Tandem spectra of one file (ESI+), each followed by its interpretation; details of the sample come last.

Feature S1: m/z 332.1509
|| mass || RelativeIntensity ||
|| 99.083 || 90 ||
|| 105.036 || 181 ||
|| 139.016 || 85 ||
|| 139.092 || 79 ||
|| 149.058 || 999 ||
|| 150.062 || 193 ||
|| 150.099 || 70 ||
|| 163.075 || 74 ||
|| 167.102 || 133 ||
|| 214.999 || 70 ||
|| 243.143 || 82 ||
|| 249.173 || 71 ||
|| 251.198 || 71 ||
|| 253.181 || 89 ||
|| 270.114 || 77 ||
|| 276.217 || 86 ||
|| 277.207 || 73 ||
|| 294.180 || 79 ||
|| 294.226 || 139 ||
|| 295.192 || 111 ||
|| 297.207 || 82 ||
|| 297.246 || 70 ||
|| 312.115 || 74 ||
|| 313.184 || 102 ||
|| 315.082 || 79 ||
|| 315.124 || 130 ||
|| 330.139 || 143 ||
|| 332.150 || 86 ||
Tentative composition C18H22NO5+. A better scan would help confirm this. Eluted at 4.4 min.
Peak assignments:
332.150 precursor
315.124 C18H19O5+ loss of NH3
270.114 C16H16NO3+ loss of C2H6O2
163.075 C10H11O2+
149.058 C9H9O2+

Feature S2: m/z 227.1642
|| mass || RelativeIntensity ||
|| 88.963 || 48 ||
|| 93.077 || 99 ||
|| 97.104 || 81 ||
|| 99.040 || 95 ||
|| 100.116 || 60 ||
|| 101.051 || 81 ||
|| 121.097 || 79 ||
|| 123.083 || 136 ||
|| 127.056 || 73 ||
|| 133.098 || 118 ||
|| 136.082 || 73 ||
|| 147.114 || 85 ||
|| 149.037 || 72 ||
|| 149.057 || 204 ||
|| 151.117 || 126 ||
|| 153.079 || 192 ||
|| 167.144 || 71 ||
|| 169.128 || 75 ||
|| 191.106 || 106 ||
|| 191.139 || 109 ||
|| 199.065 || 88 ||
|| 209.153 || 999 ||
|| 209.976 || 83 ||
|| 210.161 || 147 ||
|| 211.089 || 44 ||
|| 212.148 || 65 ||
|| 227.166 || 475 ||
Tentative composition C13H23O3+. Eluted at 4.2 min.
Peak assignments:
227.166 precursor
209.153 C13H21O2+ loss of H2O
167.144 C11H19O+ loss of C2H4O2
Possible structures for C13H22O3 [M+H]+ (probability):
Boscialin, CC(=O)C=CC1(O)C(C)CC(O)CC1(C)C 7%
7-methyl-5-(2-methylpropanoyl)octane-2,6-dione, CC(=O)CCC(C(=O)C(C)C)C(=O)C(C)C 5%
other 88%

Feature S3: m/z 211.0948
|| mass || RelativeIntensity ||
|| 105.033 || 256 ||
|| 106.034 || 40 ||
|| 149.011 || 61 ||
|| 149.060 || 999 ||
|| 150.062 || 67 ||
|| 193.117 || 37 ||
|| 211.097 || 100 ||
[M+H]+ of C11H14O4, probably 2-(2-Hydroxyethoxy)ethyl benzoate, O=C(OCCOCCO)c1ccccc1. Likely class: Benzene and substituted derivatives. Eluted at 4.4 min.
Peak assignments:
211.097 precursor
149.060 C9H9O2+ (piece *CCOC(=O)c1ccccc1)
105.033 C7H5O+ benzoyl
Possible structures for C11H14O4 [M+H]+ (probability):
2-(2-Hydroxyethoxy)ethyl benzoate, O=C(OCCOCCO)c1ccccc1 74%
other 26%

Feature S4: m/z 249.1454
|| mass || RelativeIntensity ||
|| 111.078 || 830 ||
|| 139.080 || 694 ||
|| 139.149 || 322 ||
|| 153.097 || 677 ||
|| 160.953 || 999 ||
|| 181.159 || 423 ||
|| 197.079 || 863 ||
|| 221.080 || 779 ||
Tentative composition C15H21O3+. A better scan would help confirm this. Eluted at 4.2 min.

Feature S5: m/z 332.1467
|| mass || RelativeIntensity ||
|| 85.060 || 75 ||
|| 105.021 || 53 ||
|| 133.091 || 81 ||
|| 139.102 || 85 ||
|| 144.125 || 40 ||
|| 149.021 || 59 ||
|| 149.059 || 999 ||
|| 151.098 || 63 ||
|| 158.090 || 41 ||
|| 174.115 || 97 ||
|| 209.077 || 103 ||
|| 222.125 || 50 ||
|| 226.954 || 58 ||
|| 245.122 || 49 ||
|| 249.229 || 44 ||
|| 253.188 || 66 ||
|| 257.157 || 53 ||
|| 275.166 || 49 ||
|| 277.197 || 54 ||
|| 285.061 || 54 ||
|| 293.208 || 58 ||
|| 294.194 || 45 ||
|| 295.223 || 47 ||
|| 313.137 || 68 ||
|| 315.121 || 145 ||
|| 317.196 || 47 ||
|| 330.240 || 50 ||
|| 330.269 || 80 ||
The ion is C18H22NO5+. A better scan would help confirm this. Eluted at 4.2 min.
Peak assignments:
315.121 C18H19O5+ loss of NH3
149.059 C9H9O2+

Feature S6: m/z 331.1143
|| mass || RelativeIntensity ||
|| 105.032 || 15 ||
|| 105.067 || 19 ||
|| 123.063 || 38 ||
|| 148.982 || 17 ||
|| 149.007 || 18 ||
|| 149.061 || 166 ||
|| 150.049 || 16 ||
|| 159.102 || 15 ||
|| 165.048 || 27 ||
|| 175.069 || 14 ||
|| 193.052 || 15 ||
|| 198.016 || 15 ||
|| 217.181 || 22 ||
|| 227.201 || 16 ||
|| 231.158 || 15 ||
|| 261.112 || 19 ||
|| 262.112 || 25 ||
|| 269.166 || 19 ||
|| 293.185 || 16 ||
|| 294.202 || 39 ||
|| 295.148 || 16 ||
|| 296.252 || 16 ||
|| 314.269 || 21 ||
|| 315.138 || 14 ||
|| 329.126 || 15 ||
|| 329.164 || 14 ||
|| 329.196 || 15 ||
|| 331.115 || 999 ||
Tentative composition C18H19O6+. A better scan would help confirm this. Eluted at 4.3 min.

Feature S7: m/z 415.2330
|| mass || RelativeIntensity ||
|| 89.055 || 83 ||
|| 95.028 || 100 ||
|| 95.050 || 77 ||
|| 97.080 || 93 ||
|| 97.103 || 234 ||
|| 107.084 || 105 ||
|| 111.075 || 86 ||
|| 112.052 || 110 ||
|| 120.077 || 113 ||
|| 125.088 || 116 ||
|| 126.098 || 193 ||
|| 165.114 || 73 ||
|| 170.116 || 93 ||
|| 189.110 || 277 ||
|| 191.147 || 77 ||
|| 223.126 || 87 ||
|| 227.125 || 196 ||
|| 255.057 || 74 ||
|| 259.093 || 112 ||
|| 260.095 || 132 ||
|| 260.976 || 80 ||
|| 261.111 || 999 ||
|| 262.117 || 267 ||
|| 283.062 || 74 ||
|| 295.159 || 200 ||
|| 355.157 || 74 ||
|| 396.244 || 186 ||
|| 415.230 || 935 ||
Tentative composition C21H35O8+. Another ion of the same compound would help confirm this. Much of the strong signal is not assigned to this ion. Eluted at 4.3 min.

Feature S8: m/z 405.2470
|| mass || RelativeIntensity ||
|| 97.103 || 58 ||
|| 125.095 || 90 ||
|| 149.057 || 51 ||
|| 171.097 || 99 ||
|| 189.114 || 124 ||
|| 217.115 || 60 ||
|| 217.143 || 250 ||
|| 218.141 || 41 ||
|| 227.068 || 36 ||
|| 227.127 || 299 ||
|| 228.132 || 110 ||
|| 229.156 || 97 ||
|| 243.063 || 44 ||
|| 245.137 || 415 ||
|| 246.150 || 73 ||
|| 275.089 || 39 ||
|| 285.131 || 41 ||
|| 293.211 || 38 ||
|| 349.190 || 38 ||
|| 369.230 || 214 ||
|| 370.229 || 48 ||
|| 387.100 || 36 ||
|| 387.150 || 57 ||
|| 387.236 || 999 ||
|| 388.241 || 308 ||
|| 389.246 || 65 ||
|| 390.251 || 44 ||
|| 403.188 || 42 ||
Tentative composition C20H37O8+. Eluted at 4.2 min.
Peak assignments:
387.236 C20H35O7+ loss of H2O
369.230 C20H33O6+ loss of 2 H2O
245.137 C12H21O5+
227.127 C12H19O4+
217.143 C11H21O4+
189.114 C9H17O4+
125.095 C8H13O+
97.103 C7H13+

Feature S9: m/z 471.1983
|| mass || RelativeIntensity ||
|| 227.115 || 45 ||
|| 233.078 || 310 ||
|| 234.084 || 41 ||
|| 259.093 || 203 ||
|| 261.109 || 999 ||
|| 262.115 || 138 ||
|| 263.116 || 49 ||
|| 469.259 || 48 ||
C24H32NaO8+; most likely C24H32O8 as [M+Na]+. No structure assigned. Eluted at 4.2 min.
Peak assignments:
261.109 C13H18NaO4+
259.093 C13H16NaO4+
233.078 C11H14NaO4+
227.115 C8H19O7+

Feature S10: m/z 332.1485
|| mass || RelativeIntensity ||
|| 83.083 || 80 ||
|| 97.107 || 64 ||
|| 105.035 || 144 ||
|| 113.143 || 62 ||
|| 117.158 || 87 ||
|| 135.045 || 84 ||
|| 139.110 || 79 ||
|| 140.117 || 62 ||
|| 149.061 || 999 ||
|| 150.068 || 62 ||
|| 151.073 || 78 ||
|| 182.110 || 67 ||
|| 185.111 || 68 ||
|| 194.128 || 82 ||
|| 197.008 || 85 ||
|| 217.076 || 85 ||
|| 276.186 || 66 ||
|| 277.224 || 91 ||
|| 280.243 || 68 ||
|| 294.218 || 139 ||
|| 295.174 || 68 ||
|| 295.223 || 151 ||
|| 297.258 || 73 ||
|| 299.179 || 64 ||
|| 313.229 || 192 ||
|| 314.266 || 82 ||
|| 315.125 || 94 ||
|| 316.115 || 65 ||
Tentative composition C18H22NO5+. Eluted at 4.4 min.
Peak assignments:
316.115 C17H18NO5+ loss of CH4
315.125 C18H19O5+ loss of NH3
149.061 C9H9O2+
139.110 C9H15O+
135.045 C8H7O2+
105.035 C7H5O+

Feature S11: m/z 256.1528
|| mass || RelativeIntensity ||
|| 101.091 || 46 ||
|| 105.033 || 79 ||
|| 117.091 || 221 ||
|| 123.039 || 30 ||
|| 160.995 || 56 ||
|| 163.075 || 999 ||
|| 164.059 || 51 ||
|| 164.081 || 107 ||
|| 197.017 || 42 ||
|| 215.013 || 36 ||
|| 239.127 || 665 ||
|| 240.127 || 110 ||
C13H22NO4+; most likely C13H18O4 as [M+NH4]+. No structure assigned. Likely class: Benzene and substituted derivatives. A better scan would help confirm this. Eluted at 4.1 min.
Peak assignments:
239.127 C13H19O4+ loss of NH3
163.075 C10H11O2+ loss of C3H11NO2
117.091 C6H13O2+
105.033 C7H5O+

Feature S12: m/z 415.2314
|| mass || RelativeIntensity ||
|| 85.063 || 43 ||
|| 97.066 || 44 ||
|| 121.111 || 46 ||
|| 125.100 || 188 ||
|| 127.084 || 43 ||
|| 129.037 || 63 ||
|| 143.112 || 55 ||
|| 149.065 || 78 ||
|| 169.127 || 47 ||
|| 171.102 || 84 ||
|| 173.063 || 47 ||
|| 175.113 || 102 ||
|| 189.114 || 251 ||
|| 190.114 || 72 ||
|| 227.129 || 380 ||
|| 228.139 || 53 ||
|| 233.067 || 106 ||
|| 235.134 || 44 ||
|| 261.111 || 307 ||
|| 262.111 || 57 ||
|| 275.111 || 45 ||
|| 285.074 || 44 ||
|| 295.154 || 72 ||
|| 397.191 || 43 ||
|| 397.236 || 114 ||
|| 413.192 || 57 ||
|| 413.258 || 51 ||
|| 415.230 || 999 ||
The ion is C21H35O8+. Another ion of the same compound would help confirm this. Eluted at 4.3 min.

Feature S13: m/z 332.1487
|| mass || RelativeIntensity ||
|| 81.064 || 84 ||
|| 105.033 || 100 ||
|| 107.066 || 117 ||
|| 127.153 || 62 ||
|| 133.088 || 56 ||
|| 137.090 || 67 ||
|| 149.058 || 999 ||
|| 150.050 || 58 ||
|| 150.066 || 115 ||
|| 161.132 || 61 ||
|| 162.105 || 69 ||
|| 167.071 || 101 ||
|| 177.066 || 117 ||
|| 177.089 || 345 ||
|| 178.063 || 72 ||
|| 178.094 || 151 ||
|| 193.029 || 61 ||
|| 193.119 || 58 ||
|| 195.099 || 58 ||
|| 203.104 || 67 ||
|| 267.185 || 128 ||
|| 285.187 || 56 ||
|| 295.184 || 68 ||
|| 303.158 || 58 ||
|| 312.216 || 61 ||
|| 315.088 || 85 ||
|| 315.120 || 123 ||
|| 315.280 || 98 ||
The ion is C18H22NO5+. A better scan would help confirm this. Much of the strong signal is not assigned to this ion. Eluted at 4.3 min.

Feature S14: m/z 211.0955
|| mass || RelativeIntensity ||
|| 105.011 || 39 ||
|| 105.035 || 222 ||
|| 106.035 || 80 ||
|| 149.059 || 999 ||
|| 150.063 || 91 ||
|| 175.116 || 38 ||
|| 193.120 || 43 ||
[M+H]+ of C11H14O4, probably 2-(2-Hydroxyethoxy)ethyl benzoate, O=C(OCCOCCO)c1ccccc1. Likely class: Benzene and substituted derivatives. A better scan would help confirm this. Eluted at 4.4 min.
Peak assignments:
149.059 C9H9O2+ (piece *CCOC(=O)c1ccccc1)
105.035 C7H5O+ benzoyl
Possible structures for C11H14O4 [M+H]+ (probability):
2-(2-Hydroxyethoxy)ethyl benzoate, O=C(OCCOCCO)c1ccccc1 76%
other 24%

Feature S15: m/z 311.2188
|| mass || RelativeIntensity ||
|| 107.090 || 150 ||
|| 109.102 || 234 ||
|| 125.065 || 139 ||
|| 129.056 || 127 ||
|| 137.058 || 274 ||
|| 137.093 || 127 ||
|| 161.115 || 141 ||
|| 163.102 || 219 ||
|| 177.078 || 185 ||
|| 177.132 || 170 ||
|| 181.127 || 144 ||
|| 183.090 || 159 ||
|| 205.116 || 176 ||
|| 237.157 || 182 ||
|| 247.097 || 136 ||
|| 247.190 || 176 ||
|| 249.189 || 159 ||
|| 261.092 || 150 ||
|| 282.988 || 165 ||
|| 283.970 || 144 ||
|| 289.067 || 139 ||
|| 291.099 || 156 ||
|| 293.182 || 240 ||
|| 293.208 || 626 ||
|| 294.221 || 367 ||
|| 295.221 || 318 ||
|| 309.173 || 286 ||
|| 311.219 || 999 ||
Tentative composition C18H31O4+. A better scan would help confirm this. Much of the strong signal is not assigned to this ion. Eluted at 4.4 min.

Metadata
Organism: Homo sapiens
Mass spectrometer: maXis
Sample metadata: extract: 80% methanol; clinical group: deceased; method: reverse phase C18, positive ESI, maXis II; treatment: decomposition of donor body outdoors; material: skin swab
Study: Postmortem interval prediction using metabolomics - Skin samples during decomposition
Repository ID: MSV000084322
